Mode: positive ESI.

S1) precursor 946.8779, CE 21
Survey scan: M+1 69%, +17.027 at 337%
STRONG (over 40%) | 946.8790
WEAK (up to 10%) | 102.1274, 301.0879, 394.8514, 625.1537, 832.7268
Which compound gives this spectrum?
Tentative composition C60H116NO6+. A better scan would help confirm this. RT 759 s.

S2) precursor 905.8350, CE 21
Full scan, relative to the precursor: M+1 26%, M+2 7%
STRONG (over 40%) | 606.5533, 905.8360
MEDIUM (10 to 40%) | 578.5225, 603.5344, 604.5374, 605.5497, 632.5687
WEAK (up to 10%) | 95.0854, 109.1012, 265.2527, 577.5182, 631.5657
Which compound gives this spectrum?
Ion formula C57H110NO6+; adduct and structure open. What was isolated is the M+1 isotope of that ion. RT 760 s.

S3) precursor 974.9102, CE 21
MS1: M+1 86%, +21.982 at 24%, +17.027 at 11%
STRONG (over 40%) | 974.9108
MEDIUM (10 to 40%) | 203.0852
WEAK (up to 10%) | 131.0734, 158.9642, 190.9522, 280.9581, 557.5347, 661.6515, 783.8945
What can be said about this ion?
Tentative composition C62H120NO6+. A better scan would help confirm this. RT 760 s.

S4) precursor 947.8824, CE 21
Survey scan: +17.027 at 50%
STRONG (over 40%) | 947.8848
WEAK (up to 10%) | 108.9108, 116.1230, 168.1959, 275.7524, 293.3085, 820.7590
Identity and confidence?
Tentative composition C60H116NO6+. What was isolated is the M+1 isotope of that ion. RT 760 s.

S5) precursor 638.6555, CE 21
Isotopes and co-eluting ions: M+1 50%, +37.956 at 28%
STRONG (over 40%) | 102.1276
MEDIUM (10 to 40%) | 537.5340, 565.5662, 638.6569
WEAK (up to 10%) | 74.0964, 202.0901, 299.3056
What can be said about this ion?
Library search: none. Candidate ion formulas, none certain: C40H84N3O2+ 0.48. RT 760 s.

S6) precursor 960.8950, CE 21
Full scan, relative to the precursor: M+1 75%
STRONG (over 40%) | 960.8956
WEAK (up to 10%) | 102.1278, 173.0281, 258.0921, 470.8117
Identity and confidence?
Tentative composition C61H118NO6+. A better scan would help confirm this. Estimated probability 0.76. RT 761 s.

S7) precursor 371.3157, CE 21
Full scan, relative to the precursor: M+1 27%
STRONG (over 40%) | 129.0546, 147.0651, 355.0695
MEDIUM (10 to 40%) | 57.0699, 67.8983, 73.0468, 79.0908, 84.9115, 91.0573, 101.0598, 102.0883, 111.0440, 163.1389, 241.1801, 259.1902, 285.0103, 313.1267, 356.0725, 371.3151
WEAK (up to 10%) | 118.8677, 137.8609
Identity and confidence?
Ion formula C22H43O4+; adduct and structure open. A better scan would help confirm this. Estimated probability 0.94. RT 761 s.
Peak assignments: m/z 371.3151 precursor | m/z 259.1902 C14H27O4+ | m/z 241.1801 C14H25O3+ | m/z 147.0651 C6H11O4+ | m/z 129.0546 C6H9O3+ | m/z 111.0440 C6H7O2+ | m/z 101.0598 C5H9O2+ | m/z 57.0699 C4H9+

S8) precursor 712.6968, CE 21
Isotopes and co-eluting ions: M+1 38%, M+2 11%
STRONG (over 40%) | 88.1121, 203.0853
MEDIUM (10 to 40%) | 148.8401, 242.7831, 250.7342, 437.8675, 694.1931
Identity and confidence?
Tentative composition C48H90NO2+. A better scan would help confirm this. RT 762 s.

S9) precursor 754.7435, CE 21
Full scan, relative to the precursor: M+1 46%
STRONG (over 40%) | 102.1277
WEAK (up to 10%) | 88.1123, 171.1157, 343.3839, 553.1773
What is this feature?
Tentative composition C51H96NO2+. Estimated probability 0.81. RT 763 s.

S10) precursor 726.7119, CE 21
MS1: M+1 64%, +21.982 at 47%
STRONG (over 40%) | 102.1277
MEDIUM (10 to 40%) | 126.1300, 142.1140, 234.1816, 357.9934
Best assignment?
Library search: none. Candidate ion formulas, none certain: C49H92NO2+ 0.41. RT 763 s.

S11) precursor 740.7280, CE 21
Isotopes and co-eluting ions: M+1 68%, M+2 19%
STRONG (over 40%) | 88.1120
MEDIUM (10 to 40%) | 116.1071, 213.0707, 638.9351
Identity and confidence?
Tentative composition C50H94NO2+. Estimated probability 0.83. RT 763 s.

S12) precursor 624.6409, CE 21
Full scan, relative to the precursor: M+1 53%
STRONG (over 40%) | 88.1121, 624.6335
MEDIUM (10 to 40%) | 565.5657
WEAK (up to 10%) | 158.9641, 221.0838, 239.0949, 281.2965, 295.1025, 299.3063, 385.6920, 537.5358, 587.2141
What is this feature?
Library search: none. Candidate ion formulas, none certain: C39H82N3O2+ 0.10. RT 764 s.

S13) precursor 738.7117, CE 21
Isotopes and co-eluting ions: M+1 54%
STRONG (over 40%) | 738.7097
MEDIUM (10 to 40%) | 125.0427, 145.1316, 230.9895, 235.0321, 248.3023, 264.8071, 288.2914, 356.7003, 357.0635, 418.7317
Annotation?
Tentative composition C50H92NO2+. A better scan would help confirm this. RT 765 s.

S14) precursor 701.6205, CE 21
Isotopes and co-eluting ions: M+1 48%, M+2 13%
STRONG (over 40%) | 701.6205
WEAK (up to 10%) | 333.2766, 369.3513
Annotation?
A weak lead: CE 20:1, C47H82O2, [M+Na]+. Estimated probability 0.63. RT 765 s.
Peak assignments: m/z 701.6205 precursor | m/z 369.3513 C27H45+ | m/z 333.2766 C20H38NaO2+

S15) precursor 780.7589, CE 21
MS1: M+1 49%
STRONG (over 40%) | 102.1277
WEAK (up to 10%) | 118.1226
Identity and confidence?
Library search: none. Formula: undetermined. RT 766 s.

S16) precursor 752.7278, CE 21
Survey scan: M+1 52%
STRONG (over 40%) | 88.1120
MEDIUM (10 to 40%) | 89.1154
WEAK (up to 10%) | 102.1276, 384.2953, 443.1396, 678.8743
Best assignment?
Ion formula C51H94NO2+; adduct and structure open. Class: Steroids and steroid derivatives. A better scan would help confirm this. Estimated probability 0.95. RT 766 s.

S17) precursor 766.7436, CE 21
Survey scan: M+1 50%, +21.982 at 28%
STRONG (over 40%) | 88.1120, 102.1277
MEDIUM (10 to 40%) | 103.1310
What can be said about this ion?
Tentative composition C52H96NO2+. Estimated probability 0.67. RT 766 s.

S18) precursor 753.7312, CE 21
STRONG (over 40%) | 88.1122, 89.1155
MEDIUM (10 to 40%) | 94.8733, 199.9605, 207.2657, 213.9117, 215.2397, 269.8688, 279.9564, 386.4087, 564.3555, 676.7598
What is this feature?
Tentative composition C51H94NO2+. What was isolated is the M+1 isotope of that ion. RT 766 s.

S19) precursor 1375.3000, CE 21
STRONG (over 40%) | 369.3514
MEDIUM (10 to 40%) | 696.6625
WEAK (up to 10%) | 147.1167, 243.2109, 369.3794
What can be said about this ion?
Tentative composition C94H168NO4+. This ion alone may not settle the call. Estimated probability 0.50. RT 767 s.
Peak assignments: m/z 369.3514 C27H45+ | m/z 243.2109 C18H27+ | m/z 147.1167 C11H15+

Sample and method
Sample origin: Homo sapiens; human cytomegalovirus
Instrument: Thermo Orbitrap Exploris 240
Study design: Human foreskin fibroblasts infected with HCMV were treated with the viral DNA synthesis inhibitor phosphonoacetic acid or water vehicle. The study tests whether late viral gene expression is required for the increase in phosphatidylcholine lipids seen in infection.
This injection: strain: primary human foreskin fibroblasts (HFF); method: positive mode, reversed phase C18; time: 72 hours post infection; material: cultured primary fibroblast cells; treatment: HCMV infection with vehicle (water)
Study: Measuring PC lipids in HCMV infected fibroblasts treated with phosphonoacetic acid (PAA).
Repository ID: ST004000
